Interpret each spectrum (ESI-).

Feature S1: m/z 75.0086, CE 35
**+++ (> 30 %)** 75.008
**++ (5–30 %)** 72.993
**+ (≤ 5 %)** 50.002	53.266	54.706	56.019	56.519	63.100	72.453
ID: The ion is C2H3O3-. This scan alone may not settle the call. RT 2.9 min.

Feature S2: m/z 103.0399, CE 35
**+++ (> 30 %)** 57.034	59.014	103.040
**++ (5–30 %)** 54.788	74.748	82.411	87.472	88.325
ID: The ion is C4H7O3-. Estimated probability 1.00. RT 3.1 min.
Assigned peaks: 57.034 C3H5O- loss of CH2O2; 59.014 C2H3O2- loss of C2H4O; 103.040 precursor

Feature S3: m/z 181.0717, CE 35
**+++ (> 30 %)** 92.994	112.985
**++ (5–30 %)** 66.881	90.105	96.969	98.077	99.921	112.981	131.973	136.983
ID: Best ion formula, uncertain: C6H13O6-. This scan alone may not settle the call. Some main peaks are unassigned, so the spectrum may be mixed. RT 3.1 min.

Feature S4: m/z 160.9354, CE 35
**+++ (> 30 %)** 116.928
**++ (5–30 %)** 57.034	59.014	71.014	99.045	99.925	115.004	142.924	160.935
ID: Probably not a sample metabolite as such: iron adduct ion, FeCH3N3OS-. Estimated probability 0.95. RT 3.1 min.

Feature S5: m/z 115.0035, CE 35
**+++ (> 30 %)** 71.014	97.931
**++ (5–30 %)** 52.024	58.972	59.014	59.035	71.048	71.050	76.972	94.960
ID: Likely Fumaric acid, O=C(O)C=CC(=O)O (C4H4O4, [M-H]-). Some main peaks are unassigned, so the spectrum may be mixed. RT 3.0 min.

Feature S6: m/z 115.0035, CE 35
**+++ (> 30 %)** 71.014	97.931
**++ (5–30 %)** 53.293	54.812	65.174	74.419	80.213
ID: [M-H]- of C4H4O4; best candidate, uncertain: Fumaric acid, O=C(O)C=CC(=O)O. Some main peaks are unassigned, so the spectrum may be mixed. RT 3.1 min.

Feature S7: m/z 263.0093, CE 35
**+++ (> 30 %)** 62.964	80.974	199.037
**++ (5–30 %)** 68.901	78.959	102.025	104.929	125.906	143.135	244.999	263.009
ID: Best ion formula, uncertain: C5H13O8P2-. Estimated probability 0.89. RT 2.9 min.
Assigned peaks: 78.959 O3P-; 80.974 H2O3P-; 263.009 precursor

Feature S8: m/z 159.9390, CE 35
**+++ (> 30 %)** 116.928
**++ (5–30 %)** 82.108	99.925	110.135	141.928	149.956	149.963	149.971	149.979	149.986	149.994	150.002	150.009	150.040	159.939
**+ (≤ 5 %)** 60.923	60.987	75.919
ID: Likely inorganic or metal-containing ion. Estimated probability 0.80. RT 3.0 min.

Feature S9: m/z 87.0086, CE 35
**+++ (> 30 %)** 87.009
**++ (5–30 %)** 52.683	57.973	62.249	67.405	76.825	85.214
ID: Best ion formula, uncertain: C3H3O3-. This ion alone may not settle the call. Some main peaks are unassigned, so the spectrum may be mixed. RT 3.0 min.

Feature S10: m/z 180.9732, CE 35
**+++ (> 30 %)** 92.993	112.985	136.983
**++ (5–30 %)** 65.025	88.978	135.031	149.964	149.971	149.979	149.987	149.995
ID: Likely Trifluoroacetic acid, O=C(O)C(F)(F)F (C2HF3O2, [M-H+HCOONa]-). This ion alone may not settle the call. Estimated probability 0.73. The spectrum may be mixed. RT 3.0 min.
Assigned peaks: 112.985 C2F3O2- loss of CHNaO2; 136.983 C2HF3NaO2- loss of CO2

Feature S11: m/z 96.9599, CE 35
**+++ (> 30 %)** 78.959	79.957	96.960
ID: The ion is HO4S-. May be an in-source fragment. Estimated probability 0.94. RT 3.0 min.

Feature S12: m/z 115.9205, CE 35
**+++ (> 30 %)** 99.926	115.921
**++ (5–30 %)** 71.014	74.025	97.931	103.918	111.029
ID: Likely inorganic or metal-containing ion. Estimated probability 0.80. RT 3.1 min.

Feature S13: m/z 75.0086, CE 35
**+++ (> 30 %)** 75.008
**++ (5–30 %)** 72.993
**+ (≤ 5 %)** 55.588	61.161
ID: The ion is C2H3O3-. This scan alone may not settle the call. RT 3.1 min.

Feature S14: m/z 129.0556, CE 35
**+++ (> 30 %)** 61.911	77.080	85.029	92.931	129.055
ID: Best ion formula, uncertain: C6H9O3-. Some main peaks are unassigned, so the spectrum may be mixed. RT 3.0 min.

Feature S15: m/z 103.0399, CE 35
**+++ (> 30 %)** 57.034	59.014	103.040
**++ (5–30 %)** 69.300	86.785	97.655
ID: The ion is C4H7O3-. Estimated probability 1.00. RT 3.0 min.
Assigned peaks: 57.034 C3H5O- loss of CH2O2; 59.014 C2H3O2- loss of C2H4O; 103.040 precursor

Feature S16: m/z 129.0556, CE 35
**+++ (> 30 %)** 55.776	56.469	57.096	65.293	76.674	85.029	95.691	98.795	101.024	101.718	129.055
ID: Best ion formula, uncertain: C6H9O3-. This scan alone may not settle the call. Some main peaks are unassigned, so the spectrum may be mixed. RT 3.1 min.

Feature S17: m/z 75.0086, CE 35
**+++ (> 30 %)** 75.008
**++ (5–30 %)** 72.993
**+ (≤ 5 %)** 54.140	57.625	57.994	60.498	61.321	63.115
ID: The ion is C2H3O3-. This scan alone may not settle the call. RT 3.0 min.

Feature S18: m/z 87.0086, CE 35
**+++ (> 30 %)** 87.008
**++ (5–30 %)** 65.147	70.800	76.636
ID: The ion is C3H3O3-. May be an in-source fragment. RT 3.0 min.

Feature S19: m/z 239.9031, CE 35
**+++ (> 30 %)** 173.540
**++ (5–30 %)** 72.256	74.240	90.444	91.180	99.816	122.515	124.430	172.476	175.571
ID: Likely inorganic or metal-containing ion. This scan alone may not settle the call. Estimated probability 0.78. RT 3.1 min.

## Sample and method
Organism: Homo sapiens
Mass spectrometer: Thermo Fusion Tribrid Orbitrap
Material: colon biopsy
Clinical group: ulcerative colitis
Treatment: before FMT-AID
Run details: factor: Pre-FMT; chromatography: Reversed phase; ACQUITY UPLC CSH C18 (100 x 1 mm, 1.7 um)
Project: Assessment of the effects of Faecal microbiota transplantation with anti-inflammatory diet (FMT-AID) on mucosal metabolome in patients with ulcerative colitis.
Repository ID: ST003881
